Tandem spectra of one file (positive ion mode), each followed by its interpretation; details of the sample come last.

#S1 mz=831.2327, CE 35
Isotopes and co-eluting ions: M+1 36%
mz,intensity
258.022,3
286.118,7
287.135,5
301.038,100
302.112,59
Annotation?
Tentative composition C39H43O20+. A better scan would help confirm this. Observed at 38.2 min.

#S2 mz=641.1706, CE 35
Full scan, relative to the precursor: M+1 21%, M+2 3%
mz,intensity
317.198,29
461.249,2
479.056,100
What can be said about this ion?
Formula candidates: C20H39N2O17P2+, score 0.14. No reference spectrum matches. Observed at 37.7 min.

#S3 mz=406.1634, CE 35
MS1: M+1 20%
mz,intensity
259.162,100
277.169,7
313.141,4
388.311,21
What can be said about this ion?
No confident formula. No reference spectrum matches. Observed at 37.6 min.

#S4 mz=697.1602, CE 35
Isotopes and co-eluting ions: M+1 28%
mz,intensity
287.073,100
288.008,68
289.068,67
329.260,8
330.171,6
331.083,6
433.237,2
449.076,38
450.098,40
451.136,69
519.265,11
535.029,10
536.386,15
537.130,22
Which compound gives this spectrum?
Formula candidates: C24H34N4O18P+, score 0.15. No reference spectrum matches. Observed at 38.2 min.

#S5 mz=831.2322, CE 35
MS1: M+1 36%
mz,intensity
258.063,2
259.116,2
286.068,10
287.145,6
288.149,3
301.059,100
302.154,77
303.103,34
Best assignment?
Tentative composition C39H43O20+. A better scan would help confirm this. Observed at 38.2 min.

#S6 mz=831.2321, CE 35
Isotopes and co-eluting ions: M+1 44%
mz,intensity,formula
286.027,8,
301.087,100,C20H13O3+
Annotation?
Tentative composition C39H43O20+. A better scan would help confirm this. Confidence 0.70. Observed at 38.1 min.
Chance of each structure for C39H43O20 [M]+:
  Alatanin 2, COc1cc(-c2[o+]c3cc(O)cc(O)c3cc2OC2OC(COC3OC(CO)C(O)C(O)C3O)C(OC(=O)C=Cc3cc(OC)c(O)c(OC)c3)C(O)C2O)ccc1O (0.17)
  other (0.83)

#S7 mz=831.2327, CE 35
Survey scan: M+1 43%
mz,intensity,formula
286.024,9,
301.077,100,C9H17O11+
What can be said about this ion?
Likely formula C39H43O20 ([M]+, ion C39H43O20+). Likely class: Flavonoids. Confidence 0.72. Observed at 38.1 min.
Chance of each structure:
  Alatanin 2, COc1cc(-c2[o+]c3cc(O)cc(O)c3cc2OC2OC(COC3OC(CO)C(O)C(O)C3O)C(OC(=O)C=Cc3cc(OC)c(O)c(OC)c3)C(O)C2O)ccc1O as [M]+ (0.26)
  COc1cc(-c2oc3cc(=O)cc(O)c-3cc2OC2OC(COC3OC(CO)C(O)C(O)C3O)C(OC(=O)C=Cc3cc(OC)c(O)c(OC)c3)C(O)C2O)ccc1O as [M+H]+ (0.04)
  COc1cc(O)c2c(=O)c(OC3OC(CO)C(O)C(O)C3O)c(-c3ccc(OC4OC(COC(=O)C=Cc5cc(OC)c(O)c(OC)c5)C(O)C(O)C4O)cc3)oc2c1 as [M+H]+ (in silico) (0.03)
  other (0.67)

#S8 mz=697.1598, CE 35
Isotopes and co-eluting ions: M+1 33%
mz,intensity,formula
287.050,100,
288.055,65,
329.032,9,
330.190,4,
431.285,2,
432.185,3,
449.083,45,
450.099,52,C17H22O14+•
517.111,4,
518.095,7,
535.045,17,
536.152,17,C25H28O13+•
679.218,2,
Identity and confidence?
Tentative composition C30H33O19+. Likely class: Flavonoids. Confidence 0.68. Observed at 38.1 min.
Chance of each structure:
  Kaempferol 3-(6''-malonylglucoside)-7-glucoside, O=C(O)CC(=O)OCC1OC(Oc2c(-c3ccc(O)cc3)oc3cc(OC4OC(CO)C(O)C(O)C4O)cc(O)c3c2=O)C(O)C(O)C1O as [M+H]+ (0.14)
  Cyanidin 3-O-(6''-malonyl-3''-glucosyl-glucoside), O=C(O)CC(=O)OCC1OC(Oc2cc3c(O)cc(O)cc3[o+]c2-c2ccc(O)c(O)c2)C(O)C(OC2OC(CO)C(O)C(O)C2O)C1O as [M]+ (0.05)
  other (0.81)

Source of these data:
Listed for the study as a whole: Petroselinum crispum, blank sample
Acquired on: LTQ-FT (Thermo Fisher Scientific)
This injection: cultivar: Paramount; treatment: greenhouse grown; organism: Petroselinum crispum; tissue: shoot
Project: LC-MS analysis of parsley
